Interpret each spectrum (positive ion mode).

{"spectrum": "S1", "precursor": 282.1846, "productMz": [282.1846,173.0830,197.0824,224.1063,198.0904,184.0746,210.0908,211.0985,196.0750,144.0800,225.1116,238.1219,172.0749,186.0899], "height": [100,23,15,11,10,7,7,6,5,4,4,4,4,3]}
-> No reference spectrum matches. Formula candidates: C19H24NO+ (score 0.92, explains 76%). The first would be C19H23NO as [M+H]+. If C19H24NO+: assigned ions: 238.1219 C16H16NO+, 224.1063 C15H14NO+, 210.0908 C14H12NO+, 198.0904 C13H12NO+, 196.0750 C13H10NO+, 184.0746 C12H10NO+, 172.0749 C11H10NO+, 144.0800 C10H10N+. tR 10.5 min.

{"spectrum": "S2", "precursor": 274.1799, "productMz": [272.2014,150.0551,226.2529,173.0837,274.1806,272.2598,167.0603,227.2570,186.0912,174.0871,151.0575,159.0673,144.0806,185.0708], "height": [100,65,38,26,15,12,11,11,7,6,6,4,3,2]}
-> Ion formula probably C17H24NO2+. Much of the strong signal is not assigned to this ion. tR 10.7 min.

{"spectrum": "S3", "precursor": 272.2578, "productMz": [226.2527,272.2585,227.2556,173.0834,83.0855,150.0546,270.1854,159.0686,97.1008,186.0895], "height": [100,28,14,8,6,4,3,3,2,2], "assignment": ["C15H32N+ (CH2O2 lost)","C16H34NO2+ (precursor)","","","C6H11+ (C10H23NO2 lost)","","","","",""]}
-> Likely formula C16H33NO2 ([M+H]+, ion C16H34NO2+). This scan alone may not settle the call. tR 10.7 min.
Structure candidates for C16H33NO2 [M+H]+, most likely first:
  2-aminohexadecanoic acid, CCCCCCCCCCCCCCC(N)C(=O)O (45%)
  not listed (55%)

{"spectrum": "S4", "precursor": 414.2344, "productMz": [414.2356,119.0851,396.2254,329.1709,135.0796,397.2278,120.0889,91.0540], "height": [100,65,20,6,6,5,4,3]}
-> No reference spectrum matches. No confident formula. Fragments with one fitting formula: 119.0851 C9H11+. tR 10.8 min.

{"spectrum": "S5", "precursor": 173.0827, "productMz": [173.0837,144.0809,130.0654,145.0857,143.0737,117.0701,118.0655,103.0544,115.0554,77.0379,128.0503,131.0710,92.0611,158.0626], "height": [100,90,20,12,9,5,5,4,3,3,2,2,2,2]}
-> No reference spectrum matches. No confident formula. Fragments with one fitting formula: 144.0809 C10H10N+, 130.0654 C9H8N+, 118.0655 C8H8N+, 117.0701 C9H9+. Often a marker: 130.0654 (indole methylene); isomers are possible. tR 11.1 min.

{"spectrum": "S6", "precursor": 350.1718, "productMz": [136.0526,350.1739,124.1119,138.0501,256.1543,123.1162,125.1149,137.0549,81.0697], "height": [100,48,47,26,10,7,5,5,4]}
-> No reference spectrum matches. No confident formula. Fragments with one fitting formula: 124.1119 C8H14N+, 123.1162 C9H15+. tR 11.5 min.

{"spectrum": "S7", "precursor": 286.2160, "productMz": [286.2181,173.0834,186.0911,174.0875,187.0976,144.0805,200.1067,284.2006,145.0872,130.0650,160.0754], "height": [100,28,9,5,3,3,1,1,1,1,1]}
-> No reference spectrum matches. Formula candidates: C19H28NO+ (score 0.78, explains 74%). The first would be C19H27NO as [M+H]+. If C19H28NO+: assigned ions: 200.1067 C13H14NO+, 186.0911 C12H12NO+, 144.0805 C10H10N+. tR 11.5 min.

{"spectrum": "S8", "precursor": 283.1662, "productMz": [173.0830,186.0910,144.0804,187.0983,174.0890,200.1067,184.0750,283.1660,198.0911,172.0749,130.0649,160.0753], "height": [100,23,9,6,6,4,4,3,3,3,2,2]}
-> Ion formula probably C17H24NaO2+. This ion alone may not settle the call. Much of the strong signal is not assigned to this ion. tR 11.6 min.

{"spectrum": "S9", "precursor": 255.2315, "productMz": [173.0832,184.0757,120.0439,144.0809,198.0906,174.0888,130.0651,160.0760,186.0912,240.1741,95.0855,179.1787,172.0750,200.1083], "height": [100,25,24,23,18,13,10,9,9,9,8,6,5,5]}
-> Ion formula probably C16H31O2+. The call may need more than this one scan. Much of the strong signal is not assigned to this ion. tR 11.6 min.

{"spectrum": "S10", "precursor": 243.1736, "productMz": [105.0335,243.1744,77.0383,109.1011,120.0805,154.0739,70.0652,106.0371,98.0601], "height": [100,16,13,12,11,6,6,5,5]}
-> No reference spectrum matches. Formula candidates: C17H23O+ (score 0.61, explains 58%). If C17H23O+: main product ions: 109.1011 C8H13+, 105.0335 C7H5O+, 77.0383 C6H5+. tR 11.9 min.

{"spectrum": "S11", "precursor": 199.1687, "productMz": [73.0278,197.1280,199.1685,70.0644,169.1320,72.0797,98.0594,154.0731,81.0703,74.0312,97.1005,83.0840], "height": [100,30,26,8,6,5,5,5,4,4,4,3], "assignment": ["C3H5O2+ (C9H18 lost)","","C12H23O2+ (precursor)","","","","","","C6H9+ (C6H14O2 lost)","","",""]}
-> Probably FA 12:1, C12H22O2, as [M+H]+. tR 12.3 min.

{"spectrum": "S12", "precursor": 367.3678, "productMz": [367.3685,86.0963,87.0982], "height": [100,61,4], "assignment": ["C23H47N2O+ (precursor)","C5H12N+",""]}
-> Composition C23H47N2O+; not identified further. tR 12.4 min.

{"spectrum": "S13", "precursor": 284.2004, "productMz": [284.2007,173.0828,184.0748,174.0877,198.0923,186.0916,144.0795,200.1055,187.0974,199.0961,130.0644,172.0749], "height": [100,61,10,10,7,7,5,4,3,3,3,3], "assignment": ["C19H26NO+ (precursor)","C11H11NO+•","C12H10NO+ (C7H16 lost)","","","C12H12NO+ (C7H14 lost)","","","","","C9H8N+ (C10H18O lost)","C11H10NO+ (C8H16 lost)"]}
-> [M+H]+ of C19H25NO; best candidate, uncertain: 3-methyl-2-[(E)-non-2-enyl]-1H-quinolin-4-one, CCCCCCC=CCc1[nH]c2ccccc2c(=O)c1C. Likely class: Quinolines and derivatives. tR 12.6 min.
Structure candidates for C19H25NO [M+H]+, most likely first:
  3-methyl-2-[(E)-non-2-enyl]-1H-quinolin-4-one, CCCCCCC=CCc1[nH]c2ccccc2c(=O)c1C (62%)
  2-methyl-3-[(Z)-non-2-enyl]-1H-quinolin-4-one, CCCCCCC=CCc1c(C)[nH]c2ccccc2c1=O (6%)
  not listed (32%)

{"spectrum": "S14", "precursor": 284.2006, "productMz": [284.2010,173.0832,186.0910,144.0809,174.0891,198.0907,184.0758,95.0852,225.2222,172.0767,120.0448,200.1058,207.2108,81.0699], "height": [100,63,8,8,7,7,6,6,5,4,4,3,3,3], "assignment": ["C19H26NO+ (precursor)","C11H11NO+•","C12H12NO+ (C7H14 lost)","C10H10N+ (C9H16O lost)","","C13H12NO+ (C6H14 lost)","C12H10NO+ (C7H16 lost)","C7H11+ (C12H15NO lost)","","","C7H6NO+ (C12H20 lost)","C13H14NO+ (C6H12 lost)","","C6H9+"]}
-> [M+H]+ of C19H25NO; best candidate, uncertain: 3-methyl-2-[(E)-non-2-enyl]-1H-quinolin-4-one, CCCCCCC=CCc1[nH]c2ccccc2c(=O)c1C. Likely class: Quinolines and derivatives. tR 13.2 min.
Structure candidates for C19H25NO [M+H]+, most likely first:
  3-methyl-2-[(E)-non-2-enyl]-1H-quinolin-4-one, CCCCCCC=CCc1[nH]c2ccccc2c(=O)c1C (60%)
  2-methyl-3-[(Z)-non-2-enyl]-1H-quinolin-4-one, CCCCCCC=CCc1c(C)[nH]c2ccccc2c1=O (6%)
  not listed (34%)

{"spectrum": "S15", "precursor": 314.2470, "productMz": [314.2481,173.0832,186.0911,174.0875,187.0977,144.0807,200.1069], "height": [100,12,4,2,1,1,1], "assignment": ["C21H32NO+ (precursor)","C11H11NO+•","C12H12NO+ (C9H20 lost)","","","C10H10N+ (C11H22O lost)","C13H14NO+ (C8H18 lost)"]}
-> Tentatively 3-methyl-2-undecyl-1H-quinolin-4-one, CCCCCCCCCCCc1[nH]c2ccccc2c(=O)c1C or a related isomer (C21H31NO, [M+H]+). Likely class: Quinolines and derivatives. tR 13.2 min.
Structure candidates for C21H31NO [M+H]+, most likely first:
  3-methyl-2-undecyl-1H-quinolin-4-one, CCCCCCCCCCCc1[nH]c2ccccc2c(=O)c1C (60%)
  1-methyl-2-undecylquinolin-4-one, CCCCCCCCCCCc1cc(=O)c2ccccc2n1C (12%)
  not listed (28%)

{"spectrum": "S16", "precursor": 314.2468, "productMz": [314.2480,173.0835,186.0898], "height": [100,16,4], "assignment": ["C21H32NO+ (precursor)","C11H11NO+•",""]}
-> Tentatively 3-methyl-2-undecyl-1H-quinolin-4-one, CCCCCCCCCCCc1[nH]c2ccccc2c(=O)c1C or a related isomer (C21H31NO, [M+H]+). Likely class: Quinolines and derivatives. tR 13.4 min.
Structure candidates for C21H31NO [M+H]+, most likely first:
  3-methyl-2-undecyl-1H-quinolin-4-one, CCCCCCCCCCCc1[nH]c2ccccc2c(=O)c1C (59%)
  1-methyl-2-undecylquinolin-4-one, CCCCCCCCCCCc1cc(=O)c2ccccc2n1C (12%)
  not listed (29%)

{"spectrum": "S17", "precursor": 287.1997, "productMz": [105.0333,285.2027,77.0385,173.0850,135.1168,106.0365], "height": [100,11,10,6,5,5], "assignment": ["C7H5O+ (C12H22O lost)","","C6H5+","","C10H15+ (C9H12O2 lost)",""]}
-> Ion formula probably C19H27O2+. tR 13.9 min.

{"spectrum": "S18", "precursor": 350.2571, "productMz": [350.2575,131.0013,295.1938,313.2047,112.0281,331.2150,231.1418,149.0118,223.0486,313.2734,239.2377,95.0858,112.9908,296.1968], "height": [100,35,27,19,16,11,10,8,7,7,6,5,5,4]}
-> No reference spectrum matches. No confident formula. Fragments with one fitting formula: 95.0858 C7H11+. tR 14.7 min.

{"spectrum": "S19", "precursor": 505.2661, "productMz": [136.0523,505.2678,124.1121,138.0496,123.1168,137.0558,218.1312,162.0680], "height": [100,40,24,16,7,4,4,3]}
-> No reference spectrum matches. No confident formula. Fragments with one fitting formula: 124.1121 C8H14N+, 123.1168 C9H15+. tR 14.9 min.

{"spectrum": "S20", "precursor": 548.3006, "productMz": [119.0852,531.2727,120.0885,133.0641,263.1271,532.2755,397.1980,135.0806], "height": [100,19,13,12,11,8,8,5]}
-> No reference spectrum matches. Formula candidates: C25H46N3O8S+ (score 0.11, explains 91%). Neutral losses: NH3 to 531.2727. Fragments with one fitting formula: 119.0852 C9H11+. tR 15.4 min.

{"spectrum": "S21", "precursor": 637.3048, "productMz": [637.3063,337.0239,393.0867,581.2435,525.1808,147.1167,582.2473,469.1182,239.0469,394.0900,338.0272,526.1842,83.0491,295.1096], "height": [100,69,55,35,24,17,10,10,9,9,8,7,4,4], "assignment": ["C33H51O8P2+ (precursor)","","C15H23O8P2+","C29H43O8P2+ (C4H8 lost)","C25H35O8P2+ (C8H16 lost)","C11H15+","","C21H27O8P2+ (C12H24 lost)","C11H12O4P+","","","","C5H7O+","C15H20O4P+"]}
-> Ion formula probably C33H51O8P2+. tR 15.7 min.
Structure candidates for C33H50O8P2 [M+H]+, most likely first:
  CC(C)(C)c1ccc(OP2(=O)OCC3(CO2)COP(=O)(Oc2ccc(C(C)(C)C)cc2C(C)(C)C)OC3)c(C(C)(C)C)c1 (47%)
  not listed (53%)

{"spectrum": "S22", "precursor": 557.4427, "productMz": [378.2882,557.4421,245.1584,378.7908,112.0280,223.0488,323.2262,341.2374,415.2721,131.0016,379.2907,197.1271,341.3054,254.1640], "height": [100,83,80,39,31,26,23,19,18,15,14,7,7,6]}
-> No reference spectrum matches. No confident formula. tR 16.2 min.

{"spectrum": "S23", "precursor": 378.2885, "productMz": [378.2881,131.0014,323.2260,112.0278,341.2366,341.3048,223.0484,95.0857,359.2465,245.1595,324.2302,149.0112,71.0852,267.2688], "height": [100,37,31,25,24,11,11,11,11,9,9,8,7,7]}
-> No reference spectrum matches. No confident formula. Fragments with one fitting formula: 95.0857 C7H11+, 71.0852 C5H11+. tR 16.3 min.

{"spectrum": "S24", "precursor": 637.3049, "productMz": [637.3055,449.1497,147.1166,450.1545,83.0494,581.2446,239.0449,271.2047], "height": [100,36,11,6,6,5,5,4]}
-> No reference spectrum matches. No confident formula. Neutral losses: C4H8 to 581.2446. Fragments with one fitting formula: 147.1166 C11H15+, 83.0494 C5H7O+. tR 17.0 min.

{"spectrum": "S25", "precursor": 285.2787, "productMz": [285.2786,173.0830,89.0595,83.0851,95.0852,103.0751,81.0696,97.1008,69.0700,85.1008,93.0699,186.0901,184.0748,107.0845], "height": [100,71,31,29,27,22,18,18,14,13,12,11,11,10], "assignment": ["C18H37O2+ (precursor)","","","C6H11+","C7H11+ (C11H26O2 lost)","C5H11O2+ (C13H26 lost)","C6H9+","C7H13+ (C11H24O2 lost)","C5H9+","C6H13+","C7H9+ (C11H28O2 lost)","","","C8H11+ (C10H26O2 lost)"]}
-> Composition C18H37O2+; not identified further. Likely class: Fatty Acyls. tR 17.3 min.

{"spectrum": "S26", "precursor": 338.3416, "productMz": [338.3421,321.3157,83.0856,97.1012,95.0856,303.3046,100.0759,81.0698,69.0699,114.0914,121.1011,93.0700,97.0650,135.1167], "height": [100,19,14,13,8,8,7,7,6,6,6,6,5,5], "assignment": ["C22H44NO+ (precursor)","C22H41O+ (NH3 lost)","C6H11+","C7H13+","C7H11+","C22H39+ (H2O + NH3 lost)","C5H10NO+","C6H9+","C5H9+","C6H12NO+","C9H13+","C7H9+","C6H9O+","C10H15+"]}
-> Likely formula C22H43NO ([M+H]+, ion C22H44NO+). Likely class: Fatty Acyls. tR 17.8 min.

{"spectrum": "S27", "precursor": 885.3676, "productMz": [119.0854,885.3673,91.0543,689.2426,120.0893,377.0540,649.2104,767.2900,807.3229,495.1357,690.2422,455.1031,83.0489,571.1640], "height": [100,89,17,10,9,8,7,7,6,5,5,5,5,4], "assignment": ["C9H11+","C53H59O8P2+ (precursor)","C7H7+","","","C14H19O8P2+","","","C47H53O8P2+ (C6H6 lost)","","","","C5H7O+",""]}
-> [M+H]+ of C53H58O8P2; best candidate, uncertain: CC(C)(c1ccccc1)c1ccc(OP2(=O)OCC3(CO2)COP(=O)(Oc2ccc(C(C)(C)c4ccccc4)cc2C(C)(C)c2ccccc2)OC3)c(C(C)(C)c2ccccc2)c1. This scan alone may not settle the call. tR 17.9 min.
Structure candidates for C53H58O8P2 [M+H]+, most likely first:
  CC(C)(c1ccccc1)c1ccc(OP2(=O)OCC3(CO2)COP(=O)(Oc2ccc(C(C)(C)c4ccccc4)cc2C(C)(C)c2ccccc2)OC3)c(C(C)(C)c2ccccc2)c1 (52%)
  not listed (48%)

{"spectrum": "S28", "precursor": 799.5179, "productMz": [799.5190,315.1056,267.1944,559.3090,333.1160,316.1070], "height": [100,24,5,5,4,3], "assignment": ["C41H76NaO13+ (precursor)","","C16H27O3+","","",""]}
-> Ion formula probably C41H76NaO13+. tR 18.0 min.

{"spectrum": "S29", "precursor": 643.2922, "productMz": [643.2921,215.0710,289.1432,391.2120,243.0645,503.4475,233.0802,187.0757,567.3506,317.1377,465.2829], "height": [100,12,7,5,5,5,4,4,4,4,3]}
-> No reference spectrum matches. Formula candidates: C29H48NaO14+ (score 0.33, explains 82%); C31H47O14+ (score 0.11, explains 82%); C38H43O9+ (score 0.08, explains 82%). tR 18.1 min.

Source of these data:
Organism or sample type: Burkholderia
Acquired on: impact
Medium: LB
Time: 24 h
Extract: ethyl acetate
Data set: Burkholderia trimethoprim LB
